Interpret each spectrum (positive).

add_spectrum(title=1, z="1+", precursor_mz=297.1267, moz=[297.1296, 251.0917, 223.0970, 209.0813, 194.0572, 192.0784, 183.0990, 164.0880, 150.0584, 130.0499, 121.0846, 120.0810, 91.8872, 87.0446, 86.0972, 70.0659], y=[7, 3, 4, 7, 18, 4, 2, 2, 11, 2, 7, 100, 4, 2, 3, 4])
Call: [M+H]+ of C14H20N2O3S; a weak lead is H-Phe-Met-OH, CSCCC(NC(=O)C(N)Cc1ccccc1)C(=O)O or something close to it. Class: Carboxylic acids and derivatives. Elutes at 134 s.
Candidates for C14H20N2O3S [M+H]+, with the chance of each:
H-Phe-Met-OH, CSCCC(NC(=O)C(N)Cc1ccccc1)C(=O)O: 0.54
something else: 0.46

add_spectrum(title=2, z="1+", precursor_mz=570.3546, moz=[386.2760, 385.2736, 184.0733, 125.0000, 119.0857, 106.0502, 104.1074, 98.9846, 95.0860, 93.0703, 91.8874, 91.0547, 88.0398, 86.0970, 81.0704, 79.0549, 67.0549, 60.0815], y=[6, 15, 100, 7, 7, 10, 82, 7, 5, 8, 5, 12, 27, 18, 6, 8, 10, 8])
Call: C30H53NO7P+; most likely C30H52NO7P as [M+H]+. No structure assigned. Elutes at 314 s.

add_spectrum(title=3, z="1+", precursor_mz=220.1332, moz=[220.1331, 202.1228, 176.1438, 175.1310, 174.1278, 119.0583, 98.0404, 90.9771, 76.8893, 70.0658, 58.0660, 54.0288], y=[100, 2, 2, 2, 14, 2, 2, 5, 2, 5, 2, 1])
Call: [M+H]+ of C13H17NO2; best candidate, uncertain: Pethidinic acid, CN1CCC(C(=O)O)(c2ccccc2)CC1. Elutes at 72 s.
Candidates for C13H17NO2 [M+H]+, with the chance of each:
Pethidinic acid, CN1CCC(C(=O)O)(c2ccccc2)CC1: 0.51
1-(2-methyl-4-pyridinyl)cyclohexane-1-carboxylic acid, Cc1cc(C2(C(=O)O)CCCCC2)ccn1: 0.06
3-methyl-4-phenylpiperidine-4-carboxylic acid, CC1CNCCC1(C(=O)O)c1ccccc1: 0.04
something else: 0.39

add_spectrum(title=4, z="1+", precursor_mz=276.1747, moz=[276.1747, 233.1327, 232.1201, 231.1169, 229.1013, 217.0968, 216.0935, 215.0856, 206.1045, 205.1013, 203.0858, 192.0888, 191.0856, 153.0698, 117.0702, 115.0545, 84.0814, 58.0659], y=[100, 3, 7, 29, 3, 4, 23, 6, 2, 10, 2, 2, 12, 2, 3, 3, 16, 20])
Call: [M+H]+ of C20H21N, probably cyclobenzaprine, CN(C)CCC=C1c2ccccc2C=Cc2ccccc21. Class: Dibenzocycloheptenes. Elutes at 223 s.
Candidates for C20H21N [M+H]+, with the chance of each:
cyclobenzaprine, CN(C)CCC=C1c2ccccc2C=Cc2ccccc21: 0.75
something else: 0.25

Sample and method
Source: Homo sapiens
MS platform: Q Exactive
Study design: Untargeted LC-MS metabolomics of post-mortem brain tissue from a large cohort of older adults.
Material: brain tissue
Project: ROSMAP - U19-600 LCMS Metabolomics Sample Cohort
